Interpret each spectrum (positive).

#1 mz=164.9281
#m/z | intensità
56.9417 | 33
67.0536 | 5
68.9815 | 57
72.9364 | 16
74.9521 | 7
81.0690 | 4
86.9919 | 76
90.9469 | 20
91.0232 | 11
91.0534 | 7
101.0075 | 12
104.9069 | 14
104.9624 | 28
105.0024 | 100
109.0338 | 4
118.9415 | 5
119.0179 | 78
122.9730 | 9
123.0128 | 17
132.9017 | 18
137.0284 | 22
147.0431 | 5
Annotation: Losses from the precursor: CH4O to 132.9017, C2H4O2 to 104.9069. Elutes at 631 s.

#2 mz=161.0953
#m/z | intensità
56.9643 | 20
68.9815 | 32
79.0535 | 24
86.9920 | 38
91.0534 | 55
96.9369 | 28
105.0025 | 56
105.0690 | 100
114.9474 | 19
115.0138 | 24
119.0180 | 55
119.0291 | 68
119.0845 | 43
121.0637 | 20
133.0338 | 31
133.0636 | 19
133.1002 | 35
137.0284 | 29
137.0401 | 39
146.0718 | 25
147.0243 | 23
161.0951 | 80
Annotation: Ion formula C11H13O+; adduct and structure open. Elutes at 713 s.

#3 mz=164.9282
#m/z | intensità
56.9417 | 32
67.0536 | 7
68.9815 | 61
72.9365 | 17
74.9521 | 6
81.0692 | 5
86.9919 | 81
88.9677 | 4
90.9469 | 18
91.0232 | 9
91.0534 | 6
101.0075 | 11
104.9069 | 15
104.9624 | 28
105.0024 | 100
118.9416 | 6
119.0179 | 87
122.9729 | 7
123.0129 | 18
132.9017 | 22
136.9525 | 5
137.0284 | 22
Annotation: Losses from the precursor: CH4O to 132.9017, C2H4O2 to 104.9069. Elutes at 584 s.

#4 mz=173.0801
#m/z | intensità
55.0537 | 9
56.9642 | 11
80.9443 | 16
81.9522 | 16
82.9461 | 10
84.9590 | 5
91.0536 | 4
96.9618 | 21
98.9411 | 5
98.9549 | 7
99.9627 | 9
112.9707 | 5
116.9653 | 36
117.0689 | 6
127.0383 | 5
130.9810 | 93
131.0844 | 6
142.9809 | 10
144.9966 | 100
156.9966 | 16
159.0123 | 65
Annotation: Tentative composition C8H13O4+. This spectrum alone may not be enough to confirm it. Much of the strong signal is not assigned to this ion. Elutes at 693 s.

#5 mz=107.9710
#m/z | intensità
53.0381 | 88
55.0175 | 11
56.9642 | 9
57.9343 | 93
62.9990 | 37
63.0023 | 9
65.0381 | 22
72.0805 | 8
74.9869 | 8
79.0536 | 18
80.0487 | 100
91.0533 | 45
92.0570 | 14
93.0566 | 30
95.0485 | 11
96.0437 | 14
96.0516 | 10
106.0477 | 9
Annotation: No confident match or formula. Elutes at 627 s.

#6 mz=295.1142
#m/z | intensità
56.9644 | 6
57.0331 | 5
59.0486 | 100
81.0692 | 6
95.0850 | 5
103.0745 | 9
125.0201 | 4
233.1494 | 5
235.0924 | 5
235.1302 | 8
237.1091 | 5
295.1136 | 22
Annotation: Tentative composition C13H20NaO6+. (p = 0.57). Elutes at 731 s.
Annotated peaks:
  295.1136 = precursor
  235.0924 = C11H16NaO4+ (C2H4O2 lost)
  125.0201 = C4H6NaO3+
  103.0745 = C5H11O2+
  95.0850 = C7H11+
  81.0692 = C6H9+
  59.0486 = C3H7O+
  57.0331 = C3H5O+

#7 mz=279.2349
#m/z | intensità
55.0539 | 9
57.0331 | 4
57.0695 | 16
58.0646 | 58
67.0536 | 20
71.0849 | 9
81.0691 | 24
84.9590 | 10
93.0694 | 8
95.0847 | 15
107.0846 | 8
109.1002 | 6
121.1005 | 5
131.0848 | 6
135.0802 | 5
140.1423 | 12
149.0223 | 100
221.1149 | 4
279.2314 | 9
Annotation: By mass alone: 71.0849 C5H11+, 67.0536 C5H7+, 58.0646 C3H8N+, 57.0695 C4H9+, 55.0539 C4H7+. Elutes at 728 s.

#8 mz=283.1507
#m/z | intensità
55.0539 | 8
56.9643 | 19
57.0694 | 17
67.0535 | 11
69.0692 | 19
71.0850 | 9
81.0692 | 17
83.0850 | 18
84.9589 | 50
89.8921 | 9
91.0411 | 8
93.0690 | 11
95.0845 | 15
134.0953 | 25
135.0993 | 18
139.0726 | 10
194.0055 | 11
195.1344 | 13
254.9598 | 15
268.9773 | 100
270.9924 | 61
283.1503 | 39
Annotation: By mass alone: 134.0953 C9H12N+, 95.0845 C7H11+, 93.0690 C7H9+, 83.0850 C6H11+, 81.0692 C6H9+, 71.0850 C5H11+, 69.0692 C5H9+, 67.0535 C5H7+, 57.0694 C4H9+, 55.0539 C4H7+. Elutes at 624 s.

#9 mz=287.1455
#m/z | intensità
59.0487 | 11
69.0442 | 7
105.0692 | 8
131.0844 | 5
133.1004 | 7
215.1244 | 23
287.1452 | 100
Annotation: By mass alone: 133.1004 C10H13+, 131.0844 C10H11+, 105.0692 C8H9+, 69.0442 C3H5N2+, 59.0487 C3H7O+. Tentative formulas, best first: C12H24NaO6+ 0.14. Elutes at 730 s.

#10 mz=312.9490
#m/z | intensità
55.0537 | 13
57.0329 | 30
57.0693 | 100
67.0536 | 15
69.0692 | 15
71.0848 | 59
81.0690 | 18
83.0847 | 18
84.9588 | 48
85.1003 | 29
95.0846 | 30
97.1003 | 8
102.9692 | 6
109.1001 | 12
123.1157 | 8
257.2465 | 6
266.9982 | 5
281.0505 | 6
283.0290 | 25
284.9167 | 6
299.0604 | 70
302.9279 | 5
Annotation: Likely metal adduct ion. (p = 0.86). Elutes at 650 s.

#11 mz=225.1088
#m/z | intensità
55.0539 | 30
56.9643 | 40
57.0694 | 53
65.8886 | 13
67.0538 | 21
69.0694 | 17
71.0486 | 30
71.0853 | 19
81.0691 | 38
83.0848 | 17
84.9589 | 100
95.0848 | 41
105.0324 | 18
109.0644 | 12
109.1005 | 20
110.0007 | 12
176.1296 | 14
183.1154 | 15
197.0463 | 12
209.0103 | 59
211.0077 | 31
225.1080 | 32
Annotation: Tentative composition C10H18NaO4+. (p = 0.54). Elutes at 631 s.
Annotated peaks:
  225.1080 = precursor
  109.1005 = C8H13+
  109.0644 = C7H9O+
  105.0324 = C7H5O+
  95.0848 = C7H11+
  83.0848 = C6H11+
  81.0691 = C6H9+
  71.0853 = C5H11+
  71.0486 = C4H7O+
  69.0694 = C5H9+
  67.0538 = C5H7+
  57.0694 = C4H9+
  55.0539 = C4H7+

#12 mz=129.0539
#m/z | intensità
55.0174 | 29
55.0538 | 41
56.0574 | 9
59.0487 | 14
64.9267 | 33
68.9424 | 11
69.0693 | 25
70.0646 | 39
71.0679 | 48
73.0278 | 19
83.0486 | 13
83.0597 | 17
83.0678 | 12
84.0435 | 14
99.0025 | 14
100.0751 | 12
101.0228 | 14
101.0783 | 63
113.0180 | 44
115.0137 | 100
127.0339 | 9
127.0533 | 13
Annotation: Losses from the precursor: C2H4 to 101.0228, CH2O2 to 83.0486, C2H2O3 to 55.0538. By mass alone: 101.0228 C4H5O3+, 84.0435 C4H6NO+, 83.0597 C4H7N2+, 83.0486 C5H7O+, 73.0278 C3H5O2+, 69.0693 C5H9+, 59.0487 C3H7O+, 55.0538 C4H7+, 55.0174 C3H3O+. Elutes at 734 s.

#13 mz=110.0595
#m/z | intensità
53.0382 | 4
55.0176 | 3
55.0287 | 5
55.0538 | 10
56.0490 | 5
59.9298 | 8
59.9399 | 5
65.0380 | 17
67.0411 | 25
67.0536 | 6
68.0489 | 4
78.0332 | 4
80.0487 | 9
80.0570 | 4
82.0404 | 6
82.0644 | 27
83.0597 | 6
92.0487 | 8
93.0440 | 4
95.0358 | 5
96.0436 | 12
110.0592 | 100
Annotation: Likely formula C6H7NO ([M+H]+, ion C6H8NO+). (p = 0.74). Elutes at 625 s.
Annotated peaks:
  110.0592 = precursor
  96.0436 = C5H6NO+ (CH2 lost)
  95.0358 = C5H5NO+•
  92.0487 = C6H6N+ (H2O lost)
  82.0644 = C5H8N+ (CO lost)
  80.0487 = C5H6N+ (CH2O lost)
  78.0332 = C5H4N+ (CH4O lost)
  68.0489 = C4H6N+ (C2H2O lost)
  67.0536 = C5H7+ (HNCO lost)
  65.0380 = C5H5+ (CH3NO lost)
  56.0490 = C3H6N+ (C3H2O lost)
  55.0538 = C4H7+ (C2HNO lost)
  55.0176 = C3H3O+ (C3H5N lost)
  53.0382 = C4H5+ (C2H3NO lost)

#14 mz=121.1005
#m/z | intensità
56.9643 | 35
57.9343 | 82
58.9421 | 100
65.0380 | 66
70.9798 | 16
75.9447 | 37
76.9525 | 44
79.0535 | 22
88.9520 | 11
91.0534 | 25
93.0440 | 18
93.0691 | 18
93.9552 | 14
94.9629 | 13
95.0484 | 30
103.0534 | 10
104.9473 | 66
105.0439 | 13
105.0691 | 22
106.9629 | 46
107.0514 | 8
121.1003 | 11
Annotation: Ion formula C9H13+; adduct and structure open. May be an in-source fragment. Much of the strong signal is not assigned to this ion. Elutes at 735 s.

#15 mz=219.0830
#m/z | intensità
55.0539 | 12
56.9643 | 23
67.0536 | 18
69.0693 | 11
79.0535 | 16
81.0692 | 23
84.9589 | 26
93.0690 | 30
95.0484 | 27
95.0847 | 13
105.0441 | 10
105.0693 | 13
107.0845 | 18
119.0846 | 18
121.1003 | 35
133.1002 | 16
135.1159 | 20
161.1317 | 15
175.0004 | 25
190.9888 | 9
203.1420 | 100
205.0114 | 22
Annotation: By mass alone: 133.1002 C10H13+, 121.1003 C9H13+, 119.0846 C9H11+, 107.0845 C8H11+, 105.0693 C8H9+, 105.0441 C6H5N2+, 95.0847 C7H11+, 95.0484 C6H7O+, 93.0690 C7H9+, 81.0692 C6H9+, 79.0535 C6H7+, 69.0693 C5H9+, 67.0536 C5H7+, 55.0539 C4H7+. Elutes at 572 s.

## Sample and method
MS platform: Orbitrap Fusion Lumos
Method: C18 HSS T3, positive mode
Run type: blank
Project: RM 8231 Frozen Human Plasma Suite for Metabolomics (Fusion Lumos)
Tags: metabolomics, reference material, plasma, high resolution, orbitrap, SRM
